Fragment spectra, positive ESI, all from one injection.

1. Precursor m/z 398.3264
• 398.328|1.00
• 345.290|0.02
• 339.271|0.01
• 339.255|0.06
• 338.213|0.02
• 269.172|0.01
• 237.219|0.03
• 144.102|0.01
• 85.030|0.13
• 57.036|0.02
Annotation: Best ion formula, uncertain: C23H44NO4+. A better scan would help confirm this. RT 66 s.

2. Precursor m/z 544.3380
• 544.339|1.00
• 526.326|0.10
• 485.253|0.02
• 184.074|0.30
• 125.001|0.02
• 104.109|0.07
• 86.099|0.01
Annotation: Mass differences fit H2O to 526.326. The ion is C26H52NNaO7P+. Class: Glycerophospholipids. This ion alone may not settle the call. (p = 0.90). RT 82 s.

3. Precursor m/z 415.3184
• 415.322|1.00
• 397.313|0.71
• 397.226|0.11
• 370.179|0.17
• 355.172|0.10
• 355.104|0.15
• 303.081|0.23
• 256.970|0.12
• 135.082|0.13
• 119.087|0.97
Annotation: Best ion formula, uncertain: C27H43O3+. A better scan would help confirm this. RT 49 s.

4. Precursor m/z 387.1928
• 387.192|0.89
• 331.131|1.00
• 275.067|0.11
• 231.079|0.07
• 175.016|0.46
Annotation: Mass differences fit C4H8 to 331.131. Best ion formula, uncertain: C19H32O6P+. (p = 0.66). RT 46 s.

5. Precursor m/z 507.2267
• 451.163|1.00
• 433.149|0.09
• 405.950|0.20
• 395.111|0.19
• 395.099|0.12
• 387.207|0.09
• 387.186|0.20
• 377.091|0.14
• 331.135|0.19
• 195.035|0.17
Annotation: Candidate ion formulas, none certain: C18H36N4NaO11+ (63% of fragment height). RT 55 s.

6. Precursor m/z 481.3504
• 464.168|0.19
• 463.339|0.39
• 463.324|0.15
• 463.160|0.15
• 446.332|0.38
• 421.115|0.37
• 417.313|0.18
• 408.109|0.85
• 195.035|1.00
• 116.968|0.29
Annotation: Mass differences fit H2O to 463.339. RT 48 s.

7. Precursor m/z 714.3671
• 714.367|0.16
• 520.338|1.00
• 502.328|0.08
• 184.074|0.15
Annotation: Candidate ion formulas, none certain: C33H57NNaO14+ (93% of fragment height); C35H56NO14+ (93% of fragment height). RT 78 s.

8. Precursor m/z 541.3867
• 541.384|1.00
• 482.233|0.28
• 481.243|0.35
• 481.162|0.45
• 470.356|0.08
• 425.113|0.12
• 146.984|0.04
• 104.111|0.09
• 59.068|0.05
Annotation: Best ion formula, uncertain: C32H54NaO5+. This ion alone may not settle the call. RT 68 s.

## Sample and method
Source: Homo sapiens
This injection: method: QTOF positive mode; material: plasma
Study: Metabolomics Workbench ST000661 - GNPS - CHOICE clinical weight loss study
